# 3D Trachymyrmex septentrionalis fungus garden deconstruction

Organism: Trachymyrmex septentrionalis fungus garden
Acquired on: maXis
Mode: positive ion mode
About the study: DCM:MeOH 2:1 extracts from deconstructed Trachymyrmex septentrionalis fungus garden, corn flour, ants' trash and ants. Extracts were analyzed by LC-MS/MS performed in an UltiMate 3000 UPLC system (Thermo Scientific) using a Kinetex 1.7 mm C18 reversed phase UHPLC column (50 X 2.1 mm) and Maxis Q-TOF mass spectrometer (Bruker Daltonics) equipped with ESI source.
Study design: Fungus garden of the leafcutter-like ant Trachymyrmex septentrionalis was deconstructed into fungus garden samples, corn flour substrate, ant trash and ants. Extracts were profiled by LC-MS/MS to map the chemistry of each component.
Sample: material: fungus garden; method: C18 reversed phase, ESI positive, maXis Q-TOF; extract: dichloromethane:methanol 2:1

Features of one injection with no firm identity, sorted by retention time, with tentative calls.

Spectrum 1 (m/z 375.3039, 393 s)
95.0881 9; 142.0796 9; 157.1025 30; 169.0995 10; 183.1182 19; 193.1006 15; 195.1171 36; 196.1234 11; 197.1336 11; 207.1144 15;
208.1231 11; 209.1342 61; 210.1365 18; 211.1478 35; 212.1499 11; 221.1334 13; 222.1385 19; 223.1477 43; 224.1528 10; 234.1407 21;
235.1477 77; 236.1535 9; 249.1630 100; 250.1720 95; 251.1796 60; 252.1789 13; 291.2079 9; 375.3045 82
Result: Ion formula probably C28H39+. Another ion of the same compound would help confirm this. Confidence 0.82.

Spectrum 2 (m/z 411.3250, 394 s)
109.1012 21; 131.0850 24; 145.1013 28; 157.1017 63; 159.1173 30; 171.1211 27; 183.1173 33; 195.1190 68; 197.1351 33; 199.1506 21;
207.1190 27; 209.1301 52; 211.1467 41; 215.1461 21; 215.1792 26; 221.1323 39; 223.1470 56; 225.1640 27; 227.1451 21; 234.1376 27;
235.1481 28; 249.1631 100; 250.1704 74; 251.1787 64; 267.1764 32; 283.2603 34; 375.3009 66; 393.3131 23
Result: Ion formula probably C28H43O2+. A better scan would help confirm this.

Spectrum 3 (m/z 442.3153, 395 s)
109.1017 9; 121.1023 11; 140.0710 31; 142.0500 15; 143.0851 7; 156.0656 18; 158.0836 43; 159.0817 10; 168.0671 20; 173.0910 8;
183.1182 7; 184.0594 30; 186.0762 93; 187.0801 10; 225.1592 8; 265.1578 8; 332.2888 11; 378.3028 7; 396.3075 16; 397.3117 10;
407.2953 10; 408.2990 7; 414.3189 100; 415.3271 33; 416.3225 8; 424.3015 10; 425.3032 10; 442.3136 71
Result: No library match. No formula scored well. Low-mass fragments fit 142.0500 C6H8NO3+, 121.1023 C9H13+, 109.1017 C8H13+.

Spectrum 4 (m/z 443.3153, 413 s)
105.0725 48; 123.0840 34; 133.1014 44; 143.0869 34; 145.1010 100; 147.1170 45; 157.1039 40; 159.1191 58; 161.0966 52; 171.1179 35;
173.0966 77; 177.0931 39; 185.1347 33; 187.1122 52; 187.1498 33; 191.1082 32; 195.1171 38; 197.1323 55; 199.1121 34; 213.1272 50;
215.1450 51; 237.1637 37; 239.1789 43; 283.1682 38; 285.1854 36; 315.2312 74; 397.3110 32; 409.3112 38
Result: Ion formula probably C28H43O4+. Confidence 0.88.

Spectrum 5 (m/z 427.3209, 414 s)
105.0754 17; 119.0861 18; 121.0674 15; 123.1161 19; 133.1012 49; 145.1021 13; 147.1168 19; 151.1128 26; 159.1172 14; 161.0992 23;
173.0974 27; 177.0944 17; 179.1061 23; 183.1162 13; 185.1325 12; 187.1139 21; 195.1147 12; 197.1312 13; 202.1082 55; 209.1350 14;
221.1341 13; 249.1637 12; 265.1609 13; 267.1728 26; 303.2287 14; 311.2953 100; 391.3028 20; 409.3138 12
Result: Main product ions: 311.2953 C20H39O2+, 173.0974 C12H13O+, 133.1012 C10H13+. Ion formula probably C28H43O3+. Confidence 0.81.
Ranked candidates for C28H42O3 [M+H]+: C=C(C)C(C)C=CC(C)C1CCC2C1(C)CCC1C23C=CC2(CC(O)CCC12C)OO3 6% | C=C(C=CC(C)C1CCC2C1(C)CCC1C23C=CC2(CC(O)CCC12C)OO3)C(C)C 3% | Stoloniferone O, CC(C)C(C)C=CC(C)C1CCC2C3CC(O)C4=CC=CC(=O)C4(C)C3C(O)CC12C 3% | none of these 88%

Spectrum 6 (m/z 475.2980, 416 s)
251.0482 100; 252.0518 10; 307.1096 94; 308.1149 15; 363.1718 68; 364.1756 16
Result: Fragments: 363.1718 C20H28O4P+, 307.1096 C16H20O4P+, 251.0482 C12H12O4P+. Likely formula C28H43O4P ([M+H]+, ion C28H44O4P+). Likely class: Organic phosphoric acids and derivatives. Confidence 0.90.
Ranked candidates for C28H43O4P [M+H]+: bis(2,4-ditert-butylphenyl) hydrogen phosphate, CC(C)(C)c1ccc(OP(=O)(O)Oc2ccc(C(C)(C)C)cc2C(C)(C)C)c(C(C)(C)C)c1 30% | bis(2,6-ditert-butylphenyl) hydrogen phosphate, CC(C)(C)c1cccc(C(C)(C)C)c1OP(=O)(O)Oc1c(C(C)(C)C)cccc1C(C)(C)C 7% | CC(C)(C)CC(C)(C)c1ccc(OP(=O)(O)Oc2ccc(C(C)(C)CC(C)(C)C)cc2)cc1 4% | bis(3,5-ditert-butylphenyl) hydrogen phosphate, CC(C)(C)c1cc(OP(=O)(O)Oc2cc(C(C)(C)C)cc(C(C)(C)C)c2)cc(C(C)(C)C)c1 3% | none of these 56%

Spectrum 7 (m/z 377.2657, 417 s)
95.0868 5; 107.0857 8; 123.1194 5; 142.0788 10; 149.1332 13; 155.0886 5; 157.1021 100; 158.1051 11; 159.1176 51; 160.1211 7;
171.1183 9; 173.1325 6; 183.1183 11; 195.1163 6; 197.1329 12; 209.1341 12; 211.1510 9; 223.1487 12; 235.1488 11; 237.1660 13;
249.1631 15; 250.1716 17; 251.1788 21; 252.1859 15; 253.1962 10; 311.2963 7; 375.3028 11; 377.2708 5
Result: Probably MG 18:2, C21H38O4, as [M+Na]+. Another ion of the same compound would help confirm this. Confidence 0.90.

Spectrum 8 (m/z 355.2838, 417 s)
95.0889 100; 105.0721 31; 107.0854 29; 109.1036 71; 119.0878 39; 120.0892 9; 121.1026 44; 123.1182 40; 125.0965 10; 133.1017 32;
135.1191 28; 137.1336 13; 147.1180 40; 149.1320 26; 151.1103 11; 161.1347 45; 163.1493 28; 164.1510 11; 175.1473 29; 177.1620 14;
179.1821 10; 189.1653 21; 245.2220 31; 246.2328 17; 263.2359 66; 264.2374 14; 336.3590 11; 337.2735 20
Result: Composition C21H39O4+; not identified further. A better scan would help confirm this.

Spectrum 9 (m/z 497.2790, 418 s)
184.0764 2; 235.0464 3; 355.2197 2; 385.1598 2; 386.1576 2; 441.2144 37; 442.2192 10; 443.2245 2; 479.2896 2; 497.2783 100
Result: Ion formula probably C24H41N4O5S+. A better scan would help confirm this.

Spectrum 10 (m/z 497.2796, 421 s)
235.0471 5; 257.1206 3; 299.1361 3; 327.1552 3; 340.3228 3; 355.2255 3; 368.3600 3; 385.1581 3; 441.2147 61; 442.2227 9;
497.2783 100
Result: Ion formula probably C24H41N4O5S+. A better scan would help confirm this.

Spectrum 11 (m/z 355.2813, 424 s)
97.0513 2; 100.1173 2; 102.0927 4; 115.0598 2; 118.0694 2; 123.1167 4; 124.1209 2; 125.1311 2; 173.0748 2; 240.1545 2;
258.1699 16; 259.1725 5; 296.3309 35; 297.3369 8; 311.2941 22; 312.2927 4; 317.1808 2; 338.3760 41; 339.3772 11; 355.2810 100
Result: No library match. No formula scored well. Neutral losses: CO2 to 311.2941. Low-mass fragments fit 123.1167 C9H15+, 102.0927 C5H12NO+.

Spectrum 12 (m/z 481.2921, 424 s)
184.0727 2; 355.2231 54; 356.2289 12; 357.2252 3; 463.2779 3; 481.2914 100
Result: Ion formula probably C28H42NaO5+. A better scan would help confirm this.

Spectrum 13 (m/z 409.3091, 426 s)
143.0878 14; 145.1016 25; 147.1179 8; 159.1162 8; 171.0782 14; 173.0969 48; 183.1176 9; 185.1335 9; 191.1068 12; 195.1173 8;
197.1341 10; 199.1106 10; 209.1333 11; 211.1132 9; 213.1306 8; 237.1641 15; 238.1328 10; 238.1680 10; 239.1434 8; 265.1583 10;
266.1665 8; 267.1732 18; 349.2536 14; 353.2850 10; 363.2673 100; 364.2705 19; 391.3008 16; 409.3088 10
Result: Ion formula probably C28H41O2+. A better scan would help confirm this. Confidence 0.88.

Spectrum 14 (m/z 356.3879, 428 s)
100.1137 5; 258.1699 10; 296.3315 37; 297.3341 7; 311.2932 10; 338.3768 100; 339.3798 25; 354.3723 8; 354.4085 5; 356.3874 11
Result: Composition C23H50NO+; not identified further. A better scan would help confirm this.

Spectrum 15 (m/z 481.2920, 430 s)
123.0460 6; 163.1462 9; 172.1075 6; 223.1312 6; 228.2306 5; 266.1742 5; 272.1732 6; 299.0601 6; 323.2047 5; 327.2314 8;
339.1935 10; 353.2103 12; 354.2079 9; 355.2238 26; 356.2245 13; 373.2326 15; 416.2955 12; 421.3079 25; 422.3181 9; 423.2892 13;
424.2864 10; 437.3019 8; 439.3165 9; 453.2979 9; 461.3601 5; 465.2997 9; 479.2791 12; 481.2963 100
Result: Ion formula probably C28H42NaO5+. A better scan would help confirm this.

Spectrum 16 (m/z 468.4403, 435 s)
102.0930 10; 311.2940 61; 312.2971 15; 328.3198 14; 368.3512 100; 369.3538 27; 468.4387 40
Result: Fragments: 368.3512 C23H46NO2+, 311.2940 C20H39O2+. [M+H]+ of C29H57NO3; a weak lead is CCCCCCCCCCCCCCCCCC(=O)OCCN1C(C)(C)CC(O)CC1(C)C or something close to it. Confidence 0.63.
Ranked candidates for C29H57NO3 [M+H]+: CCCCCCCCCCCCCCCCCC(=O)OCCN1C(C)(C)CC(O)CC1(C)C 63% | none of these 37%

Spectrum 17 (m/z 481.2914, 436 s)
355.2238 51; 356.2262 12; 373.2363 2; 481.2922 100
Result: Likely formula C28H42O5 ([M+Na]+, ion C28H42NaO5+). A better scan would help confirm this. Confidence 0.73.
Ranked candidates for C28H42O5 [M+Na]+: Chaxine B, CC(C)C(C)C=CC(C)C1CCC2C(=CC(=O)OC3(C)CCC(O)CC3=O)C(=O)CCC21C 29% | none of these 71%

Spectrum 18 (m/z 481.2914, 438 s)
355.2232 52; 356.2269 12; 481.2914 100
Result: Likely formula C28H42O5 ([M+Na]+, ion C28H42NaO5+). A better scan would help confirm this. Confidence 0.72.
Ranked candidates for C28H42O5 [M+Na]+: Chaxine B, CC(C)C(C)C=CC(C)C1CCC2C(=CC(=O)OC3(C)CCC(O)CC3=O)C(=O)CCC21C 29% | none of these 71%

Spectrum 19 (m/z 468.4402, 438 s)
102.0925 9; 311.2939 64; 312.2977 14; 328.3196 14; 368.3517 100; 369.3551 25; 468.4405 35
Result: [M+H]+ of C29H57NO3; a weak lead is CCCCCCCCCCCCCCCCCC(=O)OCCN1C(C)(C)CC(O)CC1(C)C or something close to it. Likely class: Fatty Acyls. Confidence 0.63.
Ranked candidates for C29H57NO3 [M+H]+: CCCCCCCCCCCCCCCCCC(=O)OCCN1C(C)(C)CC(O)CC1(C)C 63% | none of these 37%
